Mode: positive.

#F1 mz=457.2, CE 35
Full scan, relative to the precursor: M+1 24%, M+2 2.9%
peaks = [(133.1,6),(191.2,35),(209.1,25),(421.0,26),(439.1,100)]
Ion formula probably C22H33O10+. The call may need more than this one scan. Observed at 25.5 min.

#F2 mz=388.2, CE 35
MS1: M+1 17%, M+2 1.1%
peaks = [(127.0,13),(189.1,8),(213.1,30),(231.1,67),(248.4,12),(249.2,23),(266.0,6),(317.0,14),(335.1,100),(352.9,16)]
Ion formula probably C17H26NO9+. The call may need more than this one scan. Observed at 24.8 min.

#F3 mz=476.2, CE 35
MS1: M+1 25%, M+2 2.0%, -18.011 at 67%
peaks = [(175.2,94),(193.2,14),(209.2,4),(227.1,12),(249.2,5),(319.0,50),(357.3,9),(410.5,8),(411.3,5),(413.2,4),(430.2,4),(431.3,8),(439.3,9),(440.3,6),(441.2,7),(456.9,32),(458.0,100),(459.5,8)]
Ion formula probably C22H38NO10+. The call may need more than this one scan. Observed at 24.5 min.

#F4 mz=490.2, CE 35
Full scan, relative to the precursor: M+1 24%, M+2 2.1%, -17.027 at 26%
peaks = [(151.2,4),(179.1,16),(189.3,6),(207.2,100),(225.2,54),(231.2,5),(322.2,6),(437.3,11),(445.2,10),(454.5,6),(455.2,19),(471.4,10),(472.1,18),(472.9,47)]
Ion formula probably C22H36NO11+. The call may need more than this one scan. Observed at 24.4 min.

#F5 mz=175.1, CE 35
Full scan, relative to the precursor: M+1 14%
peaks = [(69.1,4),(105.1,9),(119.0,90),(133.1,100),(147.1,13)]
Ion formula probably C13H19+. The call may need more than this one scan. Observed at 24.5 min.

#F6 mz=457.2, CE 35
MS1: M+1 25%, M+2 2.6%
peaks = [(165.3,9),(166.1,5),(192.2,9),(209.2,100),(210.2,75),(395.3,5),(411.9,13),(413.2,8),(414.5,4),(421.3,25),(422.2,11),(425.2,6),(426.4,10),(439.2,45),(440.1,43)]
Ion formula probably C22H33O10+. The call may need more than this one scan. Observed at 25.4 min.

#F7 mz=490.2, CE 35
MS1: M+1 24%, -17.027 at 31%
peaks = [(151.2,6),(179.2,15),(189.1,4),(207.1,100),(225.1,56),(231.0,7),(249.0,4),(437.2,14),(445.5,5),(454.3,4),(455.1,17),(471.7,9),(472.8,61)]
Ion formula probably C22H36NO11+. The call may need more than this one scan. Observed at 24.4 min.

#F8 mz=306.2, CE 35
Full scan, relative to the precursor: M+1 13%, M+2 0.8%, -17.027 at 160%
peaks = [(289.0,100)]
Ion formula probably C14H28NO6+. The call may need more than this one scan. Observed at 24.8 min.

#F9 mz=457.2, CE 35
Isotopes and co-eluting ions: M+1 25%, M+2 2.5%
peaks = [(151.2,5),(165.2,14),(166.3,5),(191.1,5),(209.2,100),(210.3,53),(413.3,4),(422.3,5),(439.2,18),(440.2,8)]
Ion formula probably C22H33O10+. The call may need more than this one scan. Observed at 25.4 min.

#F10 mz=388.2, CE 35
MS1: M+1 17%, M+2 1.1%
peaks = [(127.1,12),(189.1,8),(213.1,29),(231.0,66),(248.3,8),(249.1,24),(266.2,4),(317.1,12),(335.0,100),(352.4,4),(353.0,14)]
Ion formula probably C17H26NO9+. The call may need more than this one scan. Observed at 24.7 min.

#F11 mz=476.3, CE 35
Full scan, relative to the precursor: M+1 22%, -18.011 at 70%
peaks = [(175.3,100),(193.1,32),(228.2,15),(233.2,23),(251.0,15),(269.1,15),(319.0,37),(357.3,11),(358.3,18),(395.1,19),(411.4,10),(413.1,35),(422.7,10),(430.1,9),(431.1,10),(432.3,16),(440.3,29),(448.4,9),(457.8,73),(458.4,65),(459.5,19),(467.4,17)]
Ion formula probably C22H38NO10+. The call may need more than this one scan. Observed at 24.5 min.

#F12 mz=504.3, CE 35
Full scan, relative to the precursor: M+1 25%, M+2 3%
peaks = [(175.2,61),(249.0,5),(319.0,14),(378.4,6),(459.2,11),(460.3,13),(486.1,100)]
Ion formula probably C24H42NO10+. The call may need more than this one scan. Observed at 24.5 min.

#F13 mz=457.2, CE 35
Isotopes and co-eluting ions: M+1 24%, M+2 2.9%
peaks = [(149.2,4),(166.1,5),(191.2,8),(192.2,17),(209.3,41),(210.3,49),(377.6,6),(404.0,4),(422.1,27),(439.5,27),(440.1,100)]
Ion formula probably C22H33O10+. The call may need more than this one scan. Observed at 25.5 min.

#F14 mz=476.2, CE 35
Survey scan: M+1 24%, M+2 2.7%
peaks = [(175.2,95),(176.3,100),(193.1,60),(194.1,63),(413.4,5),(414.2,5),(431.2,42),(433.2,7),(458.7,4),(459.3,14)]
Ion formula probably C22H38NO10+. The call may need more than this one scan. Observed at 24.7 min.

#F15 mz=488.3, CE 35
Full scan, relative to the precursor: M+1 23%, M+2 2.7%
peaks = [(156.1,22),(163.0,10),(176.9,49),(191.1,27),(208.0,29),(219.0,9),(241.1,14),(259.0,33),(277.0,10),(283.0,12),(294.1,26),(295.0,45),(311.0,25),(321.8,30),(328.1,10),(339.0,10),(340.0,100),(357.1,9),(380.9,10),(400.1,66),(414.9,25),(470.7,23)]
Ion formula probably C21H38N5O8+. The call may need more than this one scan. Observed at 25.2 min.

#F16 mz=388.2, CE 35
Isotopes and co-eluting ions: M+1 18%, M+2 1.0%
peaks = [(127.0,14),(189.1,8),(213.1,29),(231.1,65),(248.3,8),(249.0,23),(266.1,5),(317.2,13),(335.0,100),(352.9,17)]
Ion formula probably C17H26NO9+. The call may need more than this one scan. Observed at 24.7 min.

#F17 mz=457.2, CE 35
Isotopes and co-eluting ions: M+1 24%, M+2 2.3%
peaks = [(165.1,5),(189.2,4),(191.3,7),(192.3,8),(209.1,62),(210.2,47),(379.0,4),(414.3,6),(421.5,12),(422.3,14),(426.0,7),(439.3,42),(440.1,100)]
Ion formula probably C22H33O10+. The call may need more than this one scan. Observed at 25.4 min.

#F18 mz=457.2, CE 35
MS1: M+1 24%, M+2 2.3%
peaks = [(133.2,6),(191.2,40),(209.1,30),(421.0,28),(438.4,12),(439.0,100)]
Ion formula probably C22H33O10+. The call may need more than this one scan. Observed at 25.4 min.

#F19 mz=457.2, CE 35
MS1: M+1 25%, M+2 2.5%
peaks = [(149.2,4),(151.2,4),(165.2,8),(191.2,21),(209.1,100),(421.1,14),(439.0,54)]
Ion formula probably C22H33O10+. The call may need more than this one scan. Observed at 25.4 min.

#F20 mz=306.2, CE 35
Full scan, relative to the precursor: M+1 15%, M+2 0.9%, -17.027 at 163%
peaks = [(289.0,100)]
Ion formula probably C14H28NO6+. The call may need more than this one scan. Observed at 24.9 min.

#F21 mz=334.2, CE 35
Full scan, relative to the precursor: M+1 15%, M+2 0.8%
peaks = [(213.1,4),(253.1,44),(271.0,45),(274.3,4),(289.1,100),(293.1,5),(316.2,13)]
Ion formula probably C16H32NO6+. The call may need more than this one scan. Observed at 24.9 min.

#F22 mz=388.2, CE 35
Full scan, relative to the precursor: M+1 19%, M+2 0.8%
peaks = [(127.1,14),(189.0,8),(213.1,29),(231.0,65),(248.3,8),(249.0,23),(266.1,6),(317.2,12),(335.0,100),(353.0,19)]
Ion formula probably C17H26NO9+. The call may need more than this one scan. Observed at 24.7 min.

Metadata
Listed for the study as a whole: Medicago truncatula, blank sample
Acquired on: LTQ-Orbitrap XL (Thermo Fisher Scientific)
Run details: cultivar: Jemalong A17; tissue: shoot; organism: Medicago truncatula; treatment: Unlabeled
Study: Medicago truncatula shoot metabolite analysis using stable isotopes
